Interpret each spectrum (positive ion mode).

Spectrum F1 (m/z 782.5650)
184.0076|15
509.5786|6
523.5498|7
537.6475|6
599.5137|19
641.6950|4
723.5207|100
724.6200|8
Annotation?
Best ion formula, uncertain: C44H81NO8P+. RT 5116 s.
Annotated peaks: 723.5207 = C41H74NO7P+•; 599.5137 = C36H72O4P+

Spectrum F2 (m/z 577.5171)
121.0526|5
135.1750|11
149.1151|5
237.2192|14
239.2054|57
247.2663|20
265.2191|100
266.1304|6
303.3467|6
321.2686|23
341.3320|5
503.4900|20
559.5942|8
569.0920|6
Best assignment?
Best ion formula, uncertain: C37H69O4+. A better scan would help confirm this. Much of the strong signal is not assigned to this ion. RT 5144 s.

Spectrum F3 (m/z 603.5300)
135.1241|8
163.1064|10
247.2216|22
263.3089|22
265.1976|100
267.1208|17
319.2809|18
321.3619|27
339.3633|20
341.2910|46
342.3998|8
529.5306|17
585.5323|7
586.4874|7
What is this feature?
Best ion formula, uncertain: C39H71O4+. A better scan would help confirm this. RT 5158 s.

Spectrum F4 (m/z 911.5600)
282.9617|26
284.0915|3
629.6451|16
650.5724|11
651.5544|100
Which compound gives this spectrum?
A weak lead: PI 40:6, C49H83O13P, [M+H]+. A better scan would help confirm this. RT 5130 s.
Annotated peaks: 651.5544 = C40H75O6+

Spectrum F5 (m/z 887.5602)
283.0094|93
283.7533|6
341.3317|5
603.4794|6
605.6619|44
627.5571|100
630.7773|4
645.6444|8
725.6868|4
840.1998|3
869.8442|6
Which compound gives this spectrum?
Best ion formula, uncertain: C52H80NaO10+. RT 5145 s.

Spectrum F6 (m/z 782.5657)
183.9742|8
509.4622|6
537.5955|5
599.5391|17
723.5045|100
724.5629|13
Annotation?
Best ion formula, uncertain: C42H82NNaO8P+. A better scan would help confirm this. Much of the strong signal is not assigned to this ion. RT 5206 s.

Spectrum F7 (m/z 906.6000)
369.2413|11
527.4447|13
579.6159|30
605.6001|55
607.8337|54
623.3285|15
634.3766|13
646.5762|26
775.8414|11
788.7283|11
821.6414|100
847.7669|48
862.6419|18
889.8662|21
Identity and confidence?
Best ion formula, uncertain: C47H87NO13P+. The selected precursor is its M+2 isotope peak. RT 5161 s.

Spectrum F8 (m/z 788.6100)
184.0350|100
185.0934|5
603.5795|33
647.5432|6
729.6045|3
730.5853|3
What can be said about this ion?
Best ion formula, uncertain: C44H87NO8P+. A better scan would help confirm this. RT 5125 s.

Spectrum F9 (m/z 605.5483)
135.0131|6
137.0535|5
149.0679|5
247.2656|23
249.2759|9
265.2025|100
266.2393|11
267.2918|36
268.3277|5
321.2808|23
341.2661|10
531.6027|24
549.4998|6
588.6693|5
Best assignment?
Ion formula C39H73O4+; adduct and structure open. A better scan would help confirm this. RT 5101 s.

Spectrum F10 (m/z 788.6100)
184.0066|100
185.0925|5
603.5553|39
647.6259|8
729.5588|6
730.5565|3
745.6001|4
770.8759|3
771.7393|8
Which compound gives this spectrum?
Best ion formula, uncertain: C44H87NO8P+. A better scan would help confirm this. RT 5190 s.
Annotated peaks: 185.0925 = C6H18O4P+

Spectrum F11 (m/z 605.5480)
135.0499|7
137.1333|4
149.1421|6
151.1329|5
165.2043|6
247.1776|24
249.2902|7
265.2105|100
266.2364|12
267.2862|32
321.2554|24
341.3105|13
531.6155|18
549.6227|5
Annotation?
Best ion formula, uncertain: C39H73O4+. A better scan would help confirm this. RT 5165 s.

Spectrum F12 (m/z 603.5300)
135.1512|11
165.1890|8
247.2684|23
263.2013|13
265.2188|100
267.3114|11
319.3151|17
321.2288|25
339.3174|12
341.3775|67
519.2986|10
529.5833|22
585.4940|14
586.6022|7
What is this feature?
Best ion formula, uncertain: C39H71O4+. A better scan would help confirm this. RT 5093 s.

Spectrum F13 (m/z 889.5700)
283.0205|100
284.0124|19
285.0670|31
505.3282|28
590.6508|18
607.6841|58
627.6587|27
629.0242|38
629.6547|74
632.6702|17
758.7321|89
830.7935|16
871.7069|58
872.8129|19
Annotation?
Best ion formula, uncertain: C47H84O13P+. The selected precursor is its M+2 isotope peak. RT 5141 s.

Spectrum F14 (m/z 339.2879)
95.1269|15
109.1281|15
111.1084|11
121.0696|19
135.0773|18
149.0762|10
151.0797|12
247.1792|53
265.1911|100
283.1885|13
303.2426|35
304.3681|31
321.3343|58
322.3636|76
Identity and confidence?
Ion formula C21H39O3+; adduct and structure open. A better scan would help confirm this. Much of the strong signal is not assigned to this ion. RT 5173 s.

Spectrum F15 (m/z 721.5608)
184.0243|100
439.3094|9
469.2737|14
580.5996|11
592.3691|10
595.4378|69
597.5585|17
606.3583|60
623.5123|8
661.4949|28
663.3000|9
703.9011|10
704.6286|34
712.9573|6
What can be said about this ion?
Best ion formula, uncertain: C42H78N2O5P+. A better scan would help confirm this. RT 5136 s.

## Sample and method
Organism: Homo sapiens
MS platform: LTQ Orbitrap Velos
Study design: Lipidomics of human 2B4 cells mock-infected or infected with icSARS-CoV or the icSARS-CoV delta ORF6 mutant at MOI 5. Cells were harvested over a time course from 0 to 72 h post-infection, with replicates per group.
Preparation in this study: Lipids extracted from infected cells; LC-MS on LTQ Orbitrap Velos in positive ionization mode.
Treatment: icSARS-CoV infection
Dose: MOI 5
Strain: 2B4
Material: cells
Method: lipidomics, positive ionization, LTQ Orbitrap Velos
Time: 36 h post-infection
Title: Lipidomics charactarization of SARS infected 2B4 cells positive ionization
